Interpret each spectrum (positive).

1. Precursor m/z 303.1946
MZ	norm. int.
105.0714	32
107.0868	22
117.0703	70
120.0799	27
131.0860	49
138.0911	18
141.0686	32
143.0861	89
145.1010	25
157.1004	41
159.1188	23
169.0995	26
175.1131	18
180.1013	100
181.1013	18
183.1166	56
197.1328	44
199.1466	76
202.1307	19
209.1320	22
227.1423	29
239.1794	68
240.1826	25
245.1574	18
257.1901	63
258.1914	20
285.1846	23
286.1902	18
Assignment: Mass differences fit H2O to 285.1846, CH2O2 to 257.1901, CH2O2 + H2O to 239.1794. By mass alone: 157.1004 C12H13+, 145.1010 C11H13+, 143.0861 C11H11+, 131.0860 C10H11+, 117.0703 C9H9+. RT = 318 s

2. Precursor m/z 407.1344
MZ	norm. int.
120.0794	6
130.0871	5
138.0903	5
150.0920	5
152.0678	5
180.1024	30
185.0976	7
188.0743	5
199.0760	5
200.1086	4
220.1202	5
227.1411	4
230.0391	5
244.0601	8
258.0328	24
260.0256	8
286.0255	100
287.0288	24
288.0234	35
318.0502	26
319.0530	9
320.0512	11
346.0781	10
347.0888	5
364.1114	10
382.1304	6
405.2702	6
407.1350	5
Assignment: [M+H]+ of C20H23ClN2O5, probably Amlodipine metabolite M9, CCOC(=O)c1c(COCCN)nc(C)c(C(=O)OC)c1-c1ccccc1Cl. Much of the strong signal is not assigned to this ion. RT = 320 s

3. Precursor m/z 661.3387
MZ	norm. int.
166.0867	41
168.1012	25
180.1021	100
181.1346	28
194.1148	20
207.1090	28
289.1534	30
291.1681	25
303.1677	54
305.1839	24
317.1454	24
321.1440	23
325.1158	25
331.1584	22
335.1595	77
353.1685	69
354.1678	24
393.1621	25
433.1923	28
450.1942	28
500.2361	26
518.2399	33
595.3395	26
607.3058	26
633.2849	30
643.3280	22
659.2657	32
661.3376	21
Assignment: Mass differences fit H2O to 643.3280, 3 H2O to 607.3058. RT = 322 s

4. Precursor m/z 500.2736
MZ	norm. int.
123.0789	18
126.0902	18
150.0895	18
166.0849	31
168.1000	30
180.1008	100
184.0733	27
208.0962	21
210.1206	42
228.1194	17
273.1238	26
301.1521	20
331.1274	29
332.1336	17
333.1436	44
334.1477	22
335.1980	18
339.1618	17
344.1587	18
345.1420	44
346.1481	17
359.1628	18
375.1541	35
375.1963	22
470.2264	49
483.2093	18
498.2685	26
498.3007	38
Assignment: Tentatively the lipid LPE 18:2 (C23H44NO7P, [M+Na]+). A better scan would help confirm this. (p = 0.64). RT = 322 s.
Assigned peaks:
123.0789 C6H12NaO+
126.0902 C7H12NO+
150.0895 C7H13NNaO+
168.1000 C7H15NNaO2+
180.1008 C10H14NO2+
208.0962 C11H14NO3+
228.1194 C9H19NNaO4+
331.1274 C13H25NaO6P+ (C10H19NO lost)
333.1436 C13H27NaO6P+ (C10H17NO lost)
344.1587 C14H28NNaO5P+ (C9H16O2 lost)
345.1420 C14H27NaO6P+ (C9H17NO lost)
359.1628 C17H28O6P+ (C6H16NNaO lost)
470.2264 C21H38NNaO7P+ (C2H6 lost)

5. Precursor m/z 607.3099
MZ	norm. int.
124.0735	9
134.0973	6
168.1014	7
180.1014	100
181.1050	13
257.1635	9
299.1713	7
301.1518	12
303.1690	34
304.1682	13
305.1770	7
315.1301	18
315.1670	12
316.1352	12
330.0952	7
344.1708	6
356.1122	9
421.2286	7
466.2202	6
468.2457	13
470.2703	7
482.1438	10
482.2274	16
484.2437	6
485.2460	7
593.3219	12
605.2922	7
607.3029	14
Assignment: Ion C33H43N4O7+, likely [M+H]+ of C33H42N4O7; structure open. A better scan would help confirm this. (p = 0.76). RT = 324 s.
Assigned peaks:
134.0973 C9H12N+
168.1014 C9H14NO2+
180.1014 C10H14NO2+
257.1635 C16H21N2O+
299.1713 C13H23N4O4+
303.1690 C17H23N2O3+
304.1682 C21H22NO+
315.1301 C12H19N4O6+
315.1670 C13H23N4O5+
344.1708 C16H26NO7+
356.1122 C19H18NO6+
466.2202 C27H32NO6+ (C6H11N3O lost)
470.2703 C31H36NO3+ (C2H7N3O4 lost)
482.2274 C26H32N3O6+ (C7H11NO lost)
484.2437 C26H34N3O6+ (C7H9NO lost)
485.2460 C30H33N2O4+ (C3H10N2O3 lost)

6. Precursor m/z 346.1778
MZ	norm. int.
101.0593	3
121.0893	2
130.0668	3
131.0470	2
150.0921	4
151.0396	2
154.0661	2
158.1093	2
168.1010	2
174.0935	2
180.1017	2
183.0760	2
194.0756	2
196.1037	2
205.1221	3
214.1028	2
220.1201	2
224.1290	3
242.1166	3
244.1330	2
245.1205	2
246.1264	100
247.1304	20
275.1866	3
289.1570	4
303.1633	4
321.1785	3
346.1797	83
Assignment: Best ion formula, uncertain: C23H24NO2+. (p = 0.66). RT = 326 s.
Assigned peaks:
246.1264 C18H16N+ (C5H8O2 lost)
289.1570 C21H21O+ (C2H3NO lost)
346.1797 precursor

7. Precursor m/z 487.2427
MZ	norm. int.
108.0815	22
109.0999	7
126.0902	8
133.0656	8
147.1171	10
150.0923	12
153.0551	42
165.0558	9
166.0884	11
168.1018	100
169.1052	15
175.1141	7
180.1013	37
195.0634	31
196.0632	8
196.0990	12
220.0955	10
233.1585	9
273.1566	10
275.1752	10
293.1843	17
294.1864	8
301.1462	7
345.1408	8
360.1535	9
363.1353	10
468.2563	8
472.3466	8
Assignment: By mass alone: 153.0551 C8H9O3+, 147.1171 C11H15+, 108.0815 C7H10N+. RT = 327 s

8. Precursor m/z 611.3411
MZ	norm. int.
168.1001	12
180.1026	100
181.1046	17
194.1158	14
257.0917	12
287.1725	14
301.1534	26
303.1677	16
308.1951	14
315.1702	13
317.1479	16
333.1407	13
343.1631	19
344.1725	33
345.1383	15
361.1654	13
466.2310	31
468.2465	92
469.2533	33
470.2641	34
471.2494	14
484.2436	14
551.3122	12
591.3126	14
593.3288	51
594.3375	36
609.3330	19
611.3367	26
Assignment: Ion C33H47N4O7+, likely [M+H]+ of C33H46N4O7; structure open. A better scan would help confirm this. (p = 0.75). RT = 327 s.
Assigned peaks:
168.1001 C7H12N4O+•
180.1026 C10H14NO2+
257.0917 C14H13N2O3+
301.1534 C17H21N2O3+
308.1951 C16H26N3O3+
315.1702 C18H23N2O3+
317.1479 C17H21N2O4+
333.1407 C12H21N4O7+
344.1725 C19H24N2O4+•
345.1383 C13H21N4O7+
466.2310 C26H32N3O5+ (C7H15NO2 lost)
468.2465 C26H34N3O5+ (C7H13NO2 lost)
470.2641 C26H36N3O5+ (C7H11NO2 lost)
471.2494 C26H35N2O6+ (C7H12N2O lost)
484.2436 C26H34N3O6+ (C7H13NO lost)
551.3122 C32H43N2O6+ (CH4N2O lost)
594.3375 C33H46N4O6+•

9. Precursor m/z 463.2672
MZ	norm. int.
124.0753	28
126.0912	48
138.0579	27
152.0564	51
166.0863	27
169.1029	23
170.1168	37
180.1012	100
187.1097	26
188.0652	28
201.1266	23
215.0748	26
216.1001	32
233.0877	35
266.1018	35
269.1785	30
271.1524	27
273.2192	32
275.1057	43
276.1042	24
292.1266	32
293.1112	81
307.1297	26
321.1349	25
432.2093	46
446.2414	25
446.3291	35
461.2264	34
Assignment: Mass differences fit NH3 to 446.2414. RT = 330 s

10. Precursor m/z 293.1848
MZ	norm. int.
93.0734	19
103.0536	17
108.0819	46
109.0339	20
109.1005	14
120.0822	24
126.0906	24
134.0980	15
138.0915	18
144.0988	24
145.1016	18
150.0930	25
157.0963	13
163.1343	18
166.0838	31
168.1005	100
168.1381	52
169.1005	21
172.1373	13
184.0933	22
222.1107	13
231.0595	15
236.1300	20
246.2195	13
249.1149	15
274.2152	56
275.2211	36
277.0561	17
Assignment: Best ion formula, uncertain: C16H25N2O3+. May be an in-source fragment. RT = 330 s

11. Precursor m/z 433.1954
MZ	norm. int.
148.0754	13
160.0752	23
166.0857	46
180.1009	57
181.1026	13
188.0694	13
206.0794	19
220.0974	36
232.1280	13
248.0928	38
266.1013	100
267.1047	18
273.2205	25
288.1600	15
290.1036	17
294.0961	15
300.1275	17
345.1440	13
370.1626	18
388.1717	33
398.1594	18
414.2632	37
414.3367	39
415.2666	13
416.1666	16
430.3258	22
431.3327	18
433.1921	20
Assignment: Mass differences fit H2O + NH3 to 398.1594. Ranked ion formulas (unconfirmed): C22H29N2O7+ 0.62. The first would be C22H28N2O7 as [M+H]+. If C22H29N2O7+: peaks explained: 398.1594 C22H24NO6+, 370.1626 C21H24NO5+, 345.1440 C18H21N2O5+, 294.0961 C14H16NO6+, 290.1036 C15H16NO5+, 288.1600 C17H22NO3+, 273.2205 C19H29O+, 266.1013 C13H16NO5+, 248.0928 C13H14NO4+, 220.0974 C12H14NO3+, 188.0694 C11H10NO2+, 180.1009 C10H14NO2+, 166.0857 C9H12NO2+, 160.0752 C10H10NO+, 148.0754 C9H10NO+. RT = 331 s

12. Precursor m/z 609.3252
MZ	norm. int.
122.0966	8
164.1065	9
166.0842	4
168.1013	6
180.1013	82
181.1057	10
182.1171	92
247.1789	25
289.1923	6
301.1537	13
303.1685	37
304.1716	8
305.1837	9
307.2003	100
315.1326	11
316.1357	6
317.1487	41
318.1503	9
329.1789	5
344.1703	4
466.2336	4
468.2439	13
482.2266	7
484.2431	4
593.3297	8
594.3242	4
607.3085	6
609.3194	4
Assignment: Ion C33H45N4O7+, likely [M+H]+ of C33H44N4O7; structure open. (p = 0.76). RT = 332 s.
Assigned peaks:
122.0966 C8H12N+
164.1065 C10H14NO+
168.1013 C9H14NO2+
180.1013 C10H14NO2+
182.1171 C10H16NO2+
247.1789 C15H23N2O+
289.1923 C17H25N2O2+
301.1537 C17H21N2O3+
303.1685 C17H23N2O3+
307.2003 C17H27N2O3+
315.1326 C17H19N2O4+
317.1487 C17H21N2O4+
344.1703 C16H26NO7+
482.2266 C26H32N3O6+ (C7H13NO lost)
484.2431 C26H34N3O6+ (C7H11NO lost)

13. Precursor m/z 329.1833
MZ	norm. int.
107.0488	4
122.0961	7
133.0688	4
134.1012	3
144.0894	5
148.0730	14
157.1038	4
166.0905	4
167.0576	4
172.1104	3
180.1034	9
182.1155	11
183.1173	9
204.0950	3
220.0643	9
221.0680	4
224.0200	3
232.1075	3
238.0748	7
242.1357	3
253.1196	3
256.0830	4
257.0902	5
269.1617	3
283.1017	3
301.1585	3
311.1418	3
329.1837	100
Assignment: Mass differences fit C2H4O2 to 269.1617. By mass alone: 122.0961 C8H12N+. RT = 333 s

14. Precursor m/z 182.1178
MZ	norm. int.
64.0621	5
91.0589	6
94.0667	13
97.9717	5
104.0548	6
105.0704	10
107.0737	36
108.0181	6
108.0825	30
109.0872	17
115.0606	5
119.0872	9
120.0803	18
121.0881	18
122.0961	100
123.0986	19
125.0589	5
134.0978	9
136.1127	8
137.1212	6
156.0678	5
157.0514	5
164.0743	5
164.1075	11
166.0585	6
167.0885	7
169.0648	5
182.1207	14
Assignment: Ion C10H16NO2+, likely [M+H]+ of C10H15NO2; structure open. A better scan would help confirm this. (p = 0.71). RT = 333 s.
Assigned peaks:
105.0704 C8H9+ (C2H7NO2 lost)
107.0737 C7H9N+•
120.0803 C8H10N+ (C2H6O2 lost)
121.0881 C8H11N+•
122.0961 C8H12N+ (C2H4O2 lost)
125.0589 C7H9O2+ (C3H7N lost)
136.1127 C9H14N+ (CH2O2 lost)
164.1075 C10H14NO+ (H2O lost)

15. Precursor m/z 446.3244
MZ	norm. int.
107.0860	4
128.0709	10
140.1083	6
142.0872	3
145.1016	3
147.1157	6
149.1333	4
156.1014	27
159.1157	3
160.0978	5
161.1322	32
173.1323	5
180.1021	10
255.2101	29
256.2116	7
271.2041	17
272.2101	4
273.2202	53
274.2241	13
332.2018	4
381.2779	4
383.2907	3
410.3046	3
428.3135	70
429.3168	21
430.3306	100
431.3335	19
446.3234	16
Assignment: Ion formula C27H44NO4+; adduct and structure open. Class: Steroids and steroid derivatives. (p = 1.00). RT = 336 s.
Assigned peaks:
128.0709 C6H10NO2+
147.1157 C11H15+
156.1014 C8H14NO2+
161.1322 C12H17+
173.1323 C13H17+
180.1021 C10H14NO2+
255.2101 C19H27+ (C8H17NO4 lost)
271.2041 C19H27O+ (C8H17NO3 lost)
273.2202 C19H29O+ (C8H15NO3 lost)
381.2779 C26H37O2+ (CH7NO2 lost)
428.3135 C27H42NO3+ (H2O lost)
446.3234 precursor

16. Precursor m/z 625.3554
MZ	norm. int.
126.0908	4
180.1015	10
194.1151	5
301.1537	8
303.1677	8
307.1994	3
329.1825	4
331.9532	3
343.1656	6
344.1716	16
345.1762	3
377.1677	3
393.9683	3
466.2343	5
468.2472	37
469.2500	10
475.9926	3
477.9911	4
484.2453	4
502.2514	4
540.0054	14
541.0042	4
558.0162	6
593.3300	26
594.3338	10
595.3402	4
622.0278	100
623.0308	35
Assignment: Best ion formula, uncertain: C34H49N4O7+. A better scan would help confirm this. Much of the strong signal is not assigned to this ion. RT = 336 s

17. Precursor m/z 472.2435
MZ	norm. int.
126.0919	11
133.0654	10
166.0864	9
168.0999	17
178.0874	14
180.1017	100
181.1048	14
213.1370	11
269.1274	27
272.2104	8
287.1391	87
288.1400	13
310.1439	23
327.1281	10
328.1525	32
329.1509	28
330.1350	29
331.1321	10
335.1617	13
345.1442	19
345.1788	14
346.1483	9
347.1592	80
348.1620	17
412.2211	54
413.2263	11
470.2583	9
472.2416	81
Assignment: Ion C25H34N3O6+, likely [M+H]+ of C25H33N3O6; structure open. A better scan would help confirm this. (p = 0.83). RT = 337 s.
Assigned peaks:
126.0919 C7H12NO+
133.0654 C9H9O+
166.0864 C9H12NO2+
180.1017 C10H14NO2+
213.1370 C14H17N2+
269.1274 C16H17N2O2+
272.2104 C17H26N3+
287.1391 C16H19N2O3+ (C9H15NO3 lost)
310.1439 C19H20NO3+ (C6H14N2O3 lost)
328.1525 C19H22NO4+ (C6H12N2O2 lost)
329.1509 C18H21N2O4+ (C7H13NO2 lost)
330.1350 C18H20NO5+ (C7H14N2O lost)
331.1321 C22H19O3+ (C3H15N3O3 lost)
345.1442 C18H21N2O5+ (C7H13NO lost)
345.1788 C19H25N2O4+ (C6H9NO2 lost)
347.1592 C18H23N2O5+ (C7H11NO lost)
412.2211 C23H30N3O4+ (C2H4O2 lost)
472.2416 precursor

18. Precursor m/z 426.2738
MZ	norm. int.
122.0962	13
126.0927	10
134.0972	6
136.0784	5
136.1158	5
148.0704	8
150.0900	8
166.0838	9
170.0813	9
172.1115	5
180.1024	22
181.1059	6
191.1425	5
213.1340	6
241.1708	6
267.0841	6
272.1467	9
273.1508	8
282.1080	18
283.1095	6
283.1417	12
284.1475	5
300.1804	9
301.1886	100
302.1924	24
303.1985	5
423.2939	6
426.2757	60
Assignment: By mass alone: 172.1115 C12H14N+, 134.0972 C9H12N+, 122.0962 C8H12N+. RT = 338 s

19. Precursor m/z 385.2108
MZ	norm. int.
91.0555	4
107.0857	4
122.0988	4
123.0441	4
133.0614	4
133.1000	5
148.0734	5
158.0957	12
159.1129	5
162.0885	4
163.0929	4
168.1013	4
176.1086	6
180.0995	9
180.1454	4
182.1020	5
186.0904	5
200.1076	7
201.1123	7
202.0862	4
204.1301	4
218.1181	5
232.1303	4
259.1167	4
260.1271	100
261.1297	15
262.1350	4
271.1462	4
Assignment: Best ion formula, uncertain: C22H29N2O4+. (p = 0.82). RT = 339 s.
Assigned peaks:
107.0857 C8H11+
123.0441 C7H7O2+
133.0614 C4H9N2O3+
158.0957 C11H12N+
159.1129 C7H15N2O2+
186.0904 C12H12NO+ (C10H17NO3 lost)
200.1076 C13H14NO+ (C9H15NO3 lost)
201.1123 C10H17O4+ (C12H12N2 lost)
218.1181 C13H16NO2+ (C9H13NO2 lost)
260.1271 C15H18NO3+ (C7H11NO lost)
271.1462 C21H19+ (CH10N2O4 lost)

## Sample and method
Organism or sample type: Homo sapiens
Mass spectrometer: maXis
Study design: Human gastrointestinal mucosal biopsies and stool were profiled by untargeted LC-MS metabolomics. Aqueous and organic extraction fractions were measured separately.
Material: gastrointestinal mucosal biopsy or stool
Method: aqueous extract, maXis
Study: Human dataset
Tags: Human, Gastrointestinal tract
